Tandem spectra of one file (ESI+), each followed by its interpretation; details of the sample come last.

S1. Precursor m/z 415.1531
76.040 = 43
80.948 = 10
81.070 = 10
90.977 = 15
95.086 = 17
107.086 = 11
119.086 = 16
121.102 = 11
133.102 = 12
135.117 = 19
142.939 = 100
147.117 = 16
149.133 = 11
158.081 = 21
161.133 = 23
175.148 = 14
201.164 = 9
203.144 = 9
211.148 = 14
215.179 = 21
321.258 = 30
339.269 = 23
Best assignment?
Low-mass fragments fit 161.133 C12H17+, 158.081 C7H12NO3+, 149.133 C11H17+, 147.117 C11H15+, 135.117 C10H15+, 133.102 C10H13+, 121.102 C9H13+, 119.086 C9H11+, 107.086 C8H11+, 95.086 C7H11+, 81.070 C6H9+, 76.040 C2H6NO2+. RT = 237 s

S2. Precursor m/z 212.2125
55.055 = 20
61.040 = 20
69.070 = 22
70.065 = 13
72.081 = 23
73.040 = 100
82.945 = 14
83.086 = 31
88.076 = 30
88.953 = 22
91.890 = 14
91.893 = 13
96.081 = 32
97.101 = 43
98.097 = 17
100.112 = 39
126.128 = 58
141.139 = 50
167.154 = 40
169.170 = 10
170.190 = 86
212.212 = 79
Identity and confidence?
Likely formula C12H25N3 ([M+H]+, ion C12H26N3+). A better scan would help confirm this. Estimated probability 0.82. RT = 237 s.
Peak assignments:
- 212.212 C12H26N3+ (precursor)
- 170.190 C11H24N+ (CH2N2 lost)
- 169.170 C10H21N2+ (C2H5N lost)
- 167.154 C10H19N2+ (C2H7N lost)
- 141.139 C8H17N2+ (C4H9N lost)
- 126.128 C8H16N+ (C4H10N2 lost)
- 100.112 C6H14N+
- 98.097 C6H12N+
- 97.101 C7H13+
- 96.081 C6H10N+
- 83.086 C6H11+
- 72.081 C4H10N+
- 70.065 C4H8N+
- 69.070 C5H9+
- 55.055 C4H7+

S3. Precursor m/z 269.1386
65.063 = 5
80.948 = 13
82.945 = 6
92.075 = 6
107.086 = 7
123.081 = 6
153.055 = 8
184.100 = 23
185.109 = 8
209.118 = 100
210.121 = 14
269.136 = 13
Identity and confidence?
Likely formula C14H20O5 ([M+H]+, ion C14H21O5+). Estimated probability 0.73. RT = 238 s.
Ranked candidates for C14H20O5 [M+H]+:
- CCCCCc1oc(CCC(=O)O)c(C(=O)O)c1C (51%)
- something else (49%)
Peak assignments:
- 269.136 C14H21O5+ (precursor)
- 209.118 C12H17O3+ (C2H4O2 lost)
- 153.055 C8H9O3+
- 123.081 C8H11O+
- 107.086 C8H11+

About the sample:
Source: Homo sapiens
Instrument: Q Exactive
This injection: material: serum
Project: U19 T1000 Serum Untargeted Metabolomics
